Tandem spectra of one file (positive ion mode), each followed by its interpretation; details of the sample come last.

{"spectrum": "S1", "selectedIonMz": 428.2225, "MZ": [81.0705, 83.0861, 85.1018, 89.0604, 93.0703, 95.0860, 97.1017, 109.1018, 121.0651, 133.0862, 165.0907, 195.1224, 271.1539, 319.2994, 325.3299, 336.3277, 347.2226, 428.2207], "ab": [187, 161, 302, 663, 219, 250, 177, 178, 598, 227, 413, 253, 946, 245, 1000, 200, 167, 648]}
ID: Fragments with one fitting formula: 133.0862 C6H13O3+, 121.0651 C8H9O+, 109.1018 C8H13+, 97.1017 C7H13+, 95.0860 C7H11+, 93.0703 C7H9+, 89.0604 C4H9O2+, 85.1018 C6H13+, 83.0861 C6H11+, 81.0705 C6H9+. Often a marker: 133.0862 (polyethylene glycol unit), 89.0604 (polyethylene glycol unit); isomers are possible. No confident formula. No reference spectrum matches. RT 10.8 min.

{"spectrum": "S2", "selectedIonMz": 419.2067, "charge": "1+", "MZ": [115.0757, 129.0184, 139.0028, 157.0132, 183.0655, 185.0810, 267.1378, 419.2043], "ab": [1000, 359, 46, 102, 52, 185, 30, 77], "annotation": ["C6H11O2+", "C5H5O4+", "", "C6H5O5+", "C9H11O4+", "C9H13O4+", "", "C23H31O7+ (precursor)"]}
ID: The ion is C23H31O7+. A better scan would help confirm this. Estimated probability 0.93. RT 10.0 min.

{"spectrum": "S3", "selectedIonMz": 383.1702, "charge": "1+", "MZ": [185.0966, 189.0909, 199.1120, 203.1065, 217.1222, 227.1069, 231.1014, 245.1170, 259.1329, 263.1277, 273.1124, 276.9969, 287.1280, 291.1231, 305.1385, 333.1335, 351.0342, 351.1439], "ab": [481, 523, 561, 600, 592, 587, 693, 1000, 608, 445, 750, 494, 549, 543, 862, 719, 963, 473], "annotation": ["C13H13O+", "C12H13O2+", "C14H15O+", "C13H15O2+", "C14H17O2+", "", "C14H15O3+", "", "C16H19O3+", "C15H19O4+", "C16H17O4+", "", "C17H19O4+ (C2H8O4 lost)", "C16H19O5+ (C3H8O3 lost)", "C17H21O5+ (C2H6O3 lost)", "C18H21O6+ (CH6O2 lost)", "", "C18H23O7+ (CH4O lost)"]}
ID: Ion C19H27O8+, likely [M+H]+ of C19H26O8; structure open. Estimated probability 0.93. RT 7.1 min.

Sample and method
Source given for the study: environmental samples
Acquired on: Q Exactive
Preparation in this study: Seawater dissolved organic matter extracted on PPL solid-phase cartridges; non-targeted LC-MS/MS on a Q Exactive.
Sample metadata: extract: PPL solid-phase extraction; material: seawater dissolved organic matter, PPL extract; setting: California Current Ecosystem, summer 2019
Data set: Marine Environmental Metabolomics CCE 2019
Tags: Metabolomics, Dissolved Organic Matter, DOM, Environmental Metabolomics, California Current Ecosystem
